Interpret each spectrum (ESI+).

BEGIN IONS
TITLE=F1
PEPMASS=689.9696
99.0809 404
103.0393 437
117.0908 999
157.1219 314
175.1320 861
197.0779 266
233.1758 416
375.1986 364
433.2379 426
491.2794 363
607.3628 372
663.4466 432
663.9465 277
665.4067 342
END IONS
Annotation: Fragments with one fitting formula: 103.0393 C4H7O3+. Formula: undetermined. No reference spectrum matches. Retention 8.3 min.

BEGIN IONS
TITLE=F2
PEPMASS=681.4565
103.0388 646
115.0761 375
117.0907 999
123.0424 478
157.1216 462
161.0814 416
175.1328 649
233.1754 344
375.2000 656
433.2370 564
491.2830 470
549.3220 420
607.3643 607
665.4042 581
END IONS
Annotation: Fragments with one fitting formula: 103.0388 C4H7O3+. Formula: undetermined. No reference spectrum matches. Retention 8.3 min.

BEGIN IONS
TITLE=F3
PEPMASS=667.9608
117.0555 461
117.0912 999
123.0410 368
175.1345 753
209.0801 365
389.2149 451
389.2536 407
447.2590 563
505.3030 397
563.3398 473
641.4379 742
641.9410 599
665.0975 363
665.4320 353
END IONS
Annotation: Fragments with one fitting formula: 117.0555 C5H9O3+. Formula: undetermined. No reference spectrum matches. Retention 8.4 min.

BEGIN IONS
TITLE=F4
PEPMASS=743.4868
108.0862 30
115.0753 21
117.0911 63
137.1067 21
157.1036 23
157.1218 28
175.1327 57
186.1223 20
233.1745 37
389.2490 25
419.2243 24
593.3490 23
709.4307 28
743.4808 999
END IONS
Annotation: Formula: undetermined. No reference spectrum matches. Retention 8.4 min.

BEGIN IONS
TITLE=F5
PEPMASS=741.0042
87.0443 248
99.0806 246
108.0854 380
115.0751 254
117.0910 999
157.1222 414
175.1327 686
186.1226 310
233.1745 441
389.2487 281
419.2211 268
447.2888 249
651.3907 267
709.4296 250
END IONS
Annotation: Fragments with one fitting formula: 87.0443 C4H7O2+. Formula: undetermined. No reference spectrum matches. Retention 8.4 min.

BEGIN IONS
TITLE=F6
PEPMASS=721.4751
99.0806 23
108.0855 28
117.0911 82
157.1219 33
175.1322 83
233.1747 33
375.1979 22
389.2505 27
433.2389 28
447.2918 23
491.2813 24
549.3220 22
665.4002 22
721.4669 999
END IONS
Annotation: Formula: undetermined. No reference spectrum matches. Retention 8.4 min.

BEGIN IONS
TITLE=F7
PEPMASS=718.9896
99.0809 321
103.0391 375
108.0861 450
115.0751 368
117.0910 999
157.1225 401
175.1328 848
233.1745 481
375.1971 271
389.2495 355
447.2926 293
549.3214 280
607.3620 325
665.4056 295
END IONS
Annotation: Fragments with one fitting formula: 103.0391 C4H7O3+. Formula: undetermined. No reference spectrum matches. Retention 8.4 min.

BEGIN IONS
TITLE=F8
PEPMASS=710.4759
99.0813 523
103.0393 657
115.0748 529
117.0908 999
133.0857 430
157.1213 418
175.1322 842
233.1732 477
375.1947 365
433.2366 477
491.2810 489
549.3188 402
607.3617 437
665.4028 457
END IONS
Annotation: Fragments with one fitting formula: 103.0393 C4H7O3+. Formula: undetermined. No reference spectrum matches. Retention 8.5 min.

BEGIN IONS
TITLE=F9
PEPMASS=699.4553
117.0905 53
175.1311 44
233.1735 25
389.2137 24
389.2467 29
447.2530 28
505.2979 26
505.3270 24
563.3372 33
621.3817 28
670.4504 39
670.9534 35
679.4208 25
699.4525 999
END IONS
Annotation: Formula: undetermined. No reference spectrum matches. Retention 8.5 min.

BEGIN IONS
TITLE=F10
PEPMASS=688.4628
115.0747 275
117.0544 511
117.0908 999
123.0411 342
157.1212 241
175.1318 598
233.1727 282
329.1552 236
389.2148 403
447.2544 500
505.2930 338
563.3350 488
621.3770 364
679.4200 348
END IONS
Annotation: Fragments with one fitting formula: 117.0544 C5H9O3+. Formula: undetermined. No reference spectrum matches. Retention 8.5 min.

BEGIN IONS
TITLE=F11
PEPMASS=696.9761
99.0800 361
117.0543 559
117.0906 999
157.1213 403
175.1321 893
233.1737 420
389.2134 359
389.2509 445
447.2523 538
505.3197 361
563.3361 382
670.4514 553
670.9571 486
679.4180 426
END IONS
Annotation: Fragments with one fitting formula: 117.0543 C5H9O3+. Formula: undetermined. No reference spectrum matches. Retention 8.5 min.

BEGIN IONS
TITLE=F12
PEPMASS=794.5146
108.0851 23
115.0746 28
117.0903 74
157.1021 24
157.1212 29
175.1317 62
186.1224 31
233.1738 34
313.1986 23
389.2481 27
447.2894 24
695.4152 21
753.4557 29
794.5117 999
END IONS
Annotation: Fragments with one fitting formula: 157.1021 C12H13+. Formula: undetermined. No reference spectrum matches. Retention 8.6 min.

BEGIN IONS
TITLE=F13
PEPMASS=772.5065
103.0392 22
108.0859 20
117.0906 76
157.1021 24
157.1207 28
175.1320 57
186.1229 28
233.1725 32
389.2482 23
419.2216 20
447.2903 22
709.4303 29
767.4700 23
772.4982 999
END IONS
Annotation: Fragments with one fitting formula: 157.1021 C12H13+, 103.0392 C4H7O3+. Formula: undetermined. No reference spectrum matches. Retention 8.6 min.

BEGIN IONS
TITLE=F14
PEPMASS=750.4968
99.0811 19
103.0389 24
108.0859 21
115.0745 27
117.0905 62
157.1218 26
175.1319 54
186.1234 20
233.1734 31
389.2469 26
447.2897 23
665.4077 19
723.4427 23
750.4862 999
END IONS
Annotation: Fragments with one fitting formula: 103.0389 C4H7O3+. Formula: undetermined. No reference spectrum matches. Retention 8.6 min.

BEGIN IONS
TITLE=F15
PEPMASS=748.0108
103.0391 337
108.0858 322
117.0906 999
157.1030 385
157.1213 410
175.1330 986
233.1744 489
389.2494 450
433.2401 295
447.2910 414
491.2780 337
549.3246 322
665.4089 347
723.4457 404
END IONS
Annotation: Fragments with one fitting formula: 157.1030 C12H13+, 103.0391 C4H7O3+. Formula: undetermined. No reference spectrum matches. Retention 8.6 min.

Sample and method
Species: Mus musculus
Acquired on: maXis
Preparation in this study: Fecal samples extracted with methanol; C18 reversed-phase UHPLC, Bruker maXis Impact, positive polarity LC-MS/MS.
This injection: extract: methanol; method: C18 RP-UHPLC, positive mode, maXis Impact; material: feces
Dataset: SEED Mouse Fecal
